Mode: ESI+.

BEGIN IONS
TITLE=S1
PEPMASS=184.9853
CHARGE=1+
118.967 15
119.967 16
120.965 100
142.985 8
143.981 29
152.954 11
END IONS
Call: Likely inorganic or metal-containing ion. Eluted at 9.4 min.

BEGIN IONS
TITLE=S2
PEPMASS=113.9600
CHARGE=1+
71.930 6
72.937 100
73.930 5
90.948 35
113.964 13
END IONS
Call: Likely inorganic or metal-containing ion. Eluted at 9.2 min.

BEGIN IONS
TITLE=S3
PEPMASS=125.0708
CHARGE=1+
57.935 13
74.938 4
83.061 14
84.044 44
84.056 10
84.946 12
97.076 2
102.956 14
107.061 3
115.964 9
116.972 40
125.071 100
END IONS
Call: Ion formula C6H9N2O+; adduct and structure open. Eluted at 9.2 min.

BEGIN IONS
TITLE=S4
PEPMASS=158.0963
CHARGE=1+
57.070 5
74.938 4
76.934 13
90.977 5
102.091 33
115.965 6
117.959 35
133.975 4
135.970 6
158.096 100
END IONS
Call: Likely inorganic or metal-containing ion. Eluted at 9.3 min.

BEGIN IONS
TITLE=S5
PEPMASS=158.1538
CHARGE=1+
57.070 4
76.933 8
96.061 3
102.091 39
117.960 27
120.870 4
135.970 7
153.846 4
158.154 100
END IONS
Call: Ion C9H20NO+, likely [M+H]+ of C9H19NO; structure open. Eluted at 9.5 min.
Annotated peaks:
158.154 = precursor
102.091 = C5H12NO+ (loss of C4H8)
57.070 = C4H9+

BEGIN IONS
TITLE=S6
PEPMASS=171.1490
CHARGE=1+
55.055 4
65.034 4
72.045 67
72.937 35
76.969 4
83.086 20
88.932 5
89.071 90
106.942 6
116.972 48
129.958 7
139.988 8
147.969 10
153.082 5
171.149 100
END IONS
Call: [M+H]+ of C9H18N2O; best candidate, uncertain: 3-Cyclohexyl-1,1-dimethylurea, CN(C)C(=O)NC1CCCCC1. Eluted at 9.7 min.
Ranked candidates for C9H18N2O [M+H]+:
3-Cyclohexyl-1,1-dimethylurea, CN(C)C(=O)NC1CCCCC1 0.58
none of these 0.42
Annotated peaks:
171.149 = precursor
89.071 = C3H9N2O+ (loss of C6H10)
83.086 = C6H11+ (loss of C3H8N2O)
72.045 = C3H6NO+ (loss of C6H13N)
55.055 = C4H7+

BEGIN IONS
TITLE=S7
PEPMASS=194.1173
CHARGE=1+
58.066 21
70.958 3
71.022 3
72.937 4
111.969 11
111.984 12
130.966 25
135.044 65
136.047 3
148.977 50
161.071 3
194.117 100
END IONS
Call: Ion C11H16NO2+, likely [M]+ of C11H16NO2; structure open. Eluted at 9.4 min.

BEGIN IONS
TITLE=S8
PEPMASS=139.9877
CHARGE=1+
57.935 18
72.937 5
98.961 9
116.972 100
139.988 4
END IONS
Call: Likely inorganic or metal-containing ion. Eluted at 9.2 min.

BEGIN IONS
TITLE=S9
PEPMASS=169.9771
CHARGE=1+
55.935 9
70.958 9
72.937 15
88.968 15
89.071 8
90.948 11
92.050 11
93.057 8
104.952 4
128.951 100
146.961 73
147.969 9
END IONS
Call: Likely inorganic or metal-containing ion. Eluted at 9.3 min.

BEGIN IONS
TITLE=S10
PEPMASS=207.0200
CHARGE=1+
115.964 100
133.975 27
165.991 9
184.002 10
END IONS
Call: Likely inorganic or metal-containing ion. A better scan would help confirm this. Eluted at 9.5 min.

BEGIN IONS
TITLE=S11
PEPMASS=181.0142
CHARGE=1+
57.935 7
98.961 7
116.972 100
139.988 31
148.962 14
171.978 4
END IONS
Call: Likely inorganic or metal-containing ion. Eluted at 9.4 min.

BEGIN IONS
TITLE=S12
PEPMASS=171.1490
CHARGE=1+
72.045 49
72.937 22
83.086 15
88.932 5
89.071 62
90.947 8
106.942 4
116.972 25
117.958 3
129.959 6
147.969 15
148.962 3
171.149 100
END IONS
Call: [M+H]+ of C9H18N2O; best candidate, uncertain: 3-Cyclohexyl-1,1-dimethylurea, CN(C)C(=O)NC1CCCCC1. Eluted at 9.5 min.
Ranked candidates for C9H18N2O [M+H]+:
3-Cyclohexyl-1,1-dimethylurea, CN(C)C(=O)NC1CCCCC1 0.58
none of these 0.42
Annotated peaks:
171.149 = precursor
89.071 = C3H9N2O+ (loss of C6H10)
83.086 = C6H11+ (loss of C3H8N2O)
72.045 = C3H6NO+ (loss of C6H13N)

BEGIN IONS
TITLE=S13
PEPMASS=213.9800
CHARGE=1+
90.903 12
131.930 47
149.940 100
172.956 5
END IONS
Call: Likely inorganic or metal-containing ion. Eluted at 9.3 min.

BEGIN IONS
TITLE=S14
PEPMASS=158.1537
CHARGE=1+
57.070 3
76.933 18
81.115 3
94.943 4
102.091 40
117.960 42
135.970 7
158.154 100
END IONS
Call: Ion C9H20NO+, likely [M+H]+ of C9H19NO; structure open. Eluted at 9.3 min.

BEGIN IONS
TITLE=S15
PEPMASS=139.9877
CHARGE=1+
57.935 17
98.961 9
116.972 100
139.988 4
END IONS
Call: Likely inorganic or metal-containing ion. Eluted at 9.4 min.

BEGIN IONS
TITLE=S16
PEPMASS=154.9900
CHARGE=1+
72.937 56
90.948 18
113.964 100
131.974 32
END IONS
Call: Likely inorganic or metal-containing ion. Eluted at 9.3 min.

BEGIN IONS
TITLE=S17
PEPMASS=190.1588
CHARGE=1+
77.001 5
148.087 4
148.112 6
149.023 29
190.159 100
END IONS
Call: Ion formula C13H20N+; adduct and structure open. A better scan would help confirm this. Eluted at 9.3 min.

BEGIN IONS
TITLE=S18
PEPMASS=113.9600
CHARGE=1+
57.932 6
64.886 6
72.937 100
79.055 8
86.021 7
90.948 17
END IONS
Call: Likely inorganic or metal-containing ion. Eluted at 9.4 min.

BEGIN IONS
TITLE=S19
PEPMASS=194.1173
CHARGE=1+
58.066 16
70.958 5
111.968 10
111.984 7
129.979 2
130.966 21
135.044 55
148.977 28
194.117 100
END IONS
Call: Ion C11H16NO2+, likely [M]+ of C11H16NO2; structure open. Eluted at 9.2 min.
Ranked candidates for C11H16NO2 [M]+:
(4-carboxyphenyl)methyl-trimethylazanium, C[N+](C)(C)Cc1ccc(C(=O)O)cc1 0.53
none of these 0.47
Annotated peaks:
194.117 = precursor
135.044 = C8H7O2+ (loss of C3H9N)
58.066 = C3H8N+

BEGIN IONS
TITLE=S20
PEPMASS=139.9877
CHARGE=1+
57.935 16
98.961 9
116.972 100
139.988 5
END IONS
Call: Likely inorganic or metal-containing ion. Eluted at 9.6 min.

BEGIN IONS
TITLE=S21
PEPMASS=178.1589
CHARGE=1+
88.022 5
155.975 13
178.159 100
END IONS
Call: Ion formula C12H20N+; adduct and structure open. A better scan would help confirm this. Eluted at 9.5 min.

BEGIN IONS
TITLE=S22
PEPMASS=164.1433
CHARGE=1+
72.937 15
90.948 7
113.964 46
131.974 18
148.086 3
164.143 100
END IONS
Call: Likely inorganic or metal-containing ion. Eluted at 9.2 min.

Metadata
Organism: Rattus norvegicus
Acquired on: Q Exactive
Study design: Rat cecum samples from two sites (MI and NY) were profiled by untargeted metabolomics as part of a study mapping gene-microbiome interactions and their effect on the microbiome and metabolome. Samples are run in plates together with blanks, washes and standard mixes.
Preparation in this study: Cecum content extracted in 50% methanol, diluted 10x, 5 uL injected; C18 reverse-phase UHPLC on Thermo Q Exactive, positive mode LC-MS/MS.
Material: cecum
Setting: site NY
Method: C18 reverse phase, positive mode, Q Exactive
Extract: 50% MeOH
Data set: CMI - SEED - Cecum Metabolomics
Keywords: rat, cecum, SEED, CMI
